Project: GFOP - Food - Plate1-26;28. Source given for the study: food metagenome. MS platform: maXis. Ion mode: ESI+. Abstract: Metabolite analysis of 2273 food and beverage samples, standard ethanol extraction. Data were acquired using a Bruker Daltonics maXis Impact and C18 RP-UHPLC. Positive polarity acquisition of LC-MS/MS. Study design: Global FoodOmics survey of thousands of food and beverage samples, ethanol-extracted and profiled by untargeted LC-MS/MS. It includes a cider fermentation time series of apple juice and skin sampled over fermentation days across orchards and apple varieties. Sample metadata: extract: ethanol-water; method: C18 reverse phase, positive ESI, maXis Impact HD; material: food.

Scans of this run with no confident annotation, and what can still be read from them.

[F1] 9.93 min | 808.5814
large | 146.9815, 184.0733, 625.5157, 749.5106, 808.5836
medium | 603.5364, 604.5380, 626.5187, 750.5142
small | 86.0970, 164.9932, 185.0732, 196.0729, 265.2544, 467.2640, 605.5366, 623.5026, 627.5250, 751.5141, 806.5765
Ion formula probably C44H84NNaO8P+. Likely class: Glycerophospholipids. This scan alone may not settle the call. Estimated probability 0.86.
Peaks:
- m/z 86.0970 C5H12N+
- m/z 146.9815 C2H5NaO4P+
- m/z 164.9932 C2H7NaO5P+
- m/z 265.2544 C18H33O+
- m/z 749.5106 C41H75NaO8P+ loss of C3H9N

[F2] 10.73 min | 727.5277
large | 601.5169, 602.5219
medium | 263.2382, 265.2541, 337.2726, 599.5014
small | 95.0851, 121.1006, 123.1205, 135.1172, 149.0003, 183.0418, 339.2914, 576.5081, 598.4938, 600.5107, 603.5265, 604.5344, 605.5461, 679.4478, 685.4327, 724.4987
Composition C41H76O8P+; not identified further.

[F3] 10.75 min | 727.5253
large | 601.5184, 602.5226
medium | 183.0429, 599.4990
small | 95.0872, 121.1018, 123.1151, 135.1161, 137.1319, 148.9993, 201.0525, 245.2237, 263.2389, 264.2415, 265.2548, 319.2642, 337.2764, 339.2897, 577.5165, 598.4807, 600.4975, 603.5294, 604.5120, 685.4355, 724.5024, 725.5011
Composition C41H76O8P+; not identified further.

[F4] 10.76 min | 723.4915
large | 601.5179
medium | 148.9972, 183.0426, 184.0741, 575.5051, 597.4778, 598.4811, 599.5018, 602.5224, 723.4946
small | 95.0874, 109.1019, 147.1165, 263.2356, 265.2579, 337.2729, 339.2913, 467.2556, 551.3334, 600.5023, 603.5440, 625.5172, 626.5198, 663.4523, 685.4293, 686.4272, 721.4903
Ion C39H73NaO8P+, likely [M+Na]+ of C39H73O8P; structure open. Likely class: Glycerophospholipids. Estimated probability 0.80.
Possible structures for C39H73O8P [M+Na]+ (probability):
- 1-palmitoyl-2-linoleoyl-glycero-3-phosphoethanol, CCCCCC=CCC=CCCCCCCCC(=O)OC(COC(=O)CCCCCCCCCCCCCCC)COP(=O)(O)OCC (0.30)
- CCCCCC=CCC=CCCCCCCCC(=O)OCC(COP(=O)(O)OCC)OC(=O)CCCCCCCCCCCCCCC (0.10)
- CCCCCCC=CCC=CCCCCCCCC(=O)OC(COC(=O)CCCCCCCCCCCCCC)COP(=O)(O)OCC (0.06)
- CCCCCC=CCC=CCCCCCCCC(=O)OC(COC(=O)C(C)CCCCCCCCCCCCC)COP(=O)(O)OCC (0.05)
- CCCCCC=CCC=CCCCCCCCCCC(=O)OC(COC(=O)CCCCCCCCCCCCC)COP(=O)(O)OCC (0.03)
- not listed (0.46)
Peaks:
- m/z 109.1019 C8H13+
- m/z 147.1165 C11H15+
- m/z 148.9972 C2H7NaO4P+
- m/z 184.0741 C9H12O4+•
- m/z 263.2356 C16H32NaO+
- m/z 337.2729 C19H38NaO3+
- m/z 339.2913 C21H39O3+
- m/z 467.2556 C23H41NaO6P+
- m/z 599.5018 C37H68NaO4+
- m/z 601.5179 C37H70NaO4+

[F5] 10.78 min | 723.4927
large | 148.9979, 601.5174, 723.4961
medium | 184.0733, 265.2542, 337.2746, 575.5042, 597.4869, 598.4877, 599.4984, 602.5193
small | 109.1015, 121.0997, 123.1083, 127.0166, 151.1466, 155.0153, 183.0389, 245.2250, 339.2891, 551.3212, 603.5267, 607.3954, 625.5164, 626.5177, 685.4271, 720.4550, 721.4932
Ion C39H73NaO8P+, likely [M+Na]+ of C39H73O8P; structure open. Likely class: Glycerophospholipids. Estimated probability 0.79.
Possible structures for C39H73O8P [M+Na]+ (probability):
- 1-palmitoyl-2-linoleoyl-glycero-3-phosphoethanol, CCCCCC=CCC=CCCCCCCCC(=O)OC(COC(=O)CCCCCCCCCCCCCCC)COP(=O)(O)OCC (0.30)
- CCCCCC=CCC=CCCCCCCCC(=O)OCC(COP(=O)(O)OCC)OC(=O)CCCCCCCCCCCCCCC (0.10)
- CCCCCCC=CCC=CCCCCCCCC(=O)OC(COC(=O)CCCCCCCCCCCCCC)COP(=O)(O)OCC (0.06)
- CCCCCC=CCC=CCCCCCCCC(=O)OC(COC(=O)C(C)CCCCCCCCCCCCC)COP(=O)(O)OCC (0.05)
- CCCCCC=CCC=CCCCCCCCCCC(=O)OC(COC(=O)CCCCCCCCCCCCC)COP(=O)(O)OCC (0.03)
- not listed (0.46)
Peaks:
- m/z 109.1015 C8H13+
- m/z 148.9979 C2H7NaO4P+
- m/z 184.0733 C9H12O4+•
- m/z 265.2542 C18H33O+
- m/z 337.2746 C21H37O3+
- m/z 339.2891 C19H40NaO3+
- m/z 601.5174 C37H70NaO4+

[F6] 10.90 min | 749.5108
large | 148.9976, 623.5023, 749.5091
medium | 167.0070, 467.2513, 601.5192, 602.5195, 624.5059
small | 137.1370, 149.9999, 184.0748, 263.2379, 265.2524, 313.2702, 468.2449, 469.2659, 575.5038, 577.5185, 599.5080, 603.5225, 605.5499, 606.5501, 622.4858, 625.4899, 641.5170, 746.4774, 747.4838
Ion C41H75NaO8P+, likely [M+Na]+ of C41H75O8P; structure open. Estimated probability 0.93.
Possible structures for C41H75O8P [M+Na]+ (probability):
- CCCCCC=CCC=CCCCCCCCC(=O)OC(COC(=O)CCCCCCCC=CCCCCCCCC)COP(=O)(O)OCC (0.30)
- CCCCCC=CCC=CCC=CCCCCCCC(=O)OC(COC(=O)CCCCCCCCCCCCCCC)COP(=O)(O)OCC (0.09)
- not listed (0.61)
Peaks:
- m/z 148.9976 C2H7NaO4P+
- m/z 577.5185 C35H70NaO4+
- m/z 601.5192 C37H70NaO4+
- m/z 641.5170 C41H69O5+
- m/z 749.5091 C41H75NaO8P+ (precursor)

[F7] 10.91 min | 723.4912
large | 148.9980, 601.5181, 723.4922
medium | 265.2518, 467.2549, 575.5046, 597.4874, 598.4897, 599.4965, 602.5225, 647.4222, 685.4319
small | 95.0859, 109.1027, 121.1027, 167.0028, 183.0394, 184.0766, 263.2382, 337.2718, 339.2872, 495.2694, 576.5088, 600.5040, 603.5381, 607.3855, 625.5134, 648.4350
Ion C39H73NaO8P+, likely [M+Na]+ of C39H73O8P; structure open. Likely class: Glycerophospholipids. Estimated probability 0.82.
Possible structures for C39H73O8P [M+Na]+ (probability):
- 1-palmitoyl-2-linoleoyl-glycero-3-phosphoethanol, CCCCCC=CCC=CCCCCCCCC(=O)OC(COC(=O)CCCCCCCCCCCCCCC)COP(=O)(O)OCC (0.30)
- CCCCCC=CCC=CCCCCCCCC(=O)OCC(COP(=O)(O)OCC)OC(=O)CCCCCCCCCCCCCCC (0.10)
- CCCCCCC=CCC=CCCCCCCCC(=O)OC(COC(=O)CCCCCCCCCCCCCC)COP(=O)(O)OCC (0.06)
- CCCCCC=CCC=CCCCCCCCC(=O)OC(COC(=O)C(C)CCCCCCCCCCCCC)COP(=O)(O)OCC (0.05)
- CCCCCC=CCC=CCCCCCCCCCC(=O)OC(COC(=O)CCCCCCCCCCCCC)COP(=O)(O)OCC (0.03)
- not listed (0.46)
Peaks:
- m/z 95.0859 C7H11+
- m/z 148.9980 C2H7NaO4P+
- m/z 263.2382 C18H31O+
- m/z 265.2518 C16H34NaO+
- m/z 337.2718 C19H38NaO3+
- m/z 467.2549 C23H41NaO6P+
- m/z 601.5181 C37H70NaO4+
- m/z 723.4922 C39H73NaO8P+ (precursor)

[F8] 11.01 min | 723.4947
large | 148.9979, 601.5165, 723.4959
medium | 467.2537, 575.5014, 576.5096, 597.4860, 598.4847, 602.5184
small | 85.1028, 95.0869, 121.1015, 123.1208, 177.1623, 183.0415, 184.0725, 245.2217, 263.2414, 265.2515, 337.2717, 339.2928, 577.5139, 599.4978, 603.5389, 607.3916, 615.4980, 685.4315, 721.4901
Ion formula probably C39H73NaO8P+.

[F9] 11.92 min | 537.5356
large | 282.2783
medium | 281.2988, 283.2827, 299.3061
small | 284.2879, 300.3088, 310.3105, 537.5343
Composition C34H69N2O2+; not identified further. This scan alone may not settle the call.

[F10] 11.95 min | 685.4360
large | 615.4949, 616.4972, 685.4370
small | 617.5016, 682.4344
Composition C42H63NaO4P+; not identified further. This ion alone may not settle the call. Much of the strong signal is not assigned to this ion.

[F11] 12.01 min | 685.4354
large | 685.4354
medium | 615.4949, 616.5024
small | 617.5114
Ion formula probably C42H63NaO4P+. This ion alone may not settle the call.

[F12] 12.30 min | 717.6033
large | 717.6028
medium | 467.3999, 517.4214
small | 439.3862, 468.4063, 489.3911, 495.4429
Composition C43H82NaO6+; not identified further.

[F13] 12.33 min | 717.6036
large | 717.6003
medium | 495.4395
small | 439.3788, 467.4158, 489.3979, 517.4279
Ion formula probably C43H82NaO6+.

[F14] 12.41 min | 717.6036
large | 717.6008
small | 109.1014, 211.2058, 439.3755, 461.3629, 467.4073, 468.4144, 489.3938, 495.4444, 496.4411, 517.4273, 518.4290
Composition C43H82NaO6+; not identified further.

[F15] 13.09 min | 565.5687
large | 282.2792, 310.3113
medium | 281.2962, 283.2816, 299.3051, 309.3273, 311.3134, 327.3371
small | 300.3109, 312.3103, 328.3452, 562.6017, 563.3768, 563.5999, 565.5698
Composition C36H73N2O2+; not identified further.

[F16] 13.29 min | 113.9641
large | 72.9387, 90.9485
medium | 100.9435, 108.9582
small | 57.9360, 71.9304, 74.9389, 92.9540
Likely inorganic or metal-containing ion. Estimated probability 0.80.

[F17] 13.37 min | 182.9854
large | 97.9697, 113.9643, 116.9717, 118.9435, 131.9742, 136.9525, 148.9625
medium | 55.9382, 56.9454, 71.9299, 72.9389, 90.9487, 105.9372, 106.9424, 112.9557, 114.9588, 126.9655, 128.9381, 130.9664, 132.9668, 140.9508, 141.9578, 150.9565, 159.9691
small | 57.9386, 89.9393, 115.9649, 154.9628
Likely inorganic or metal-containing ion. Estimated probability 0.80.
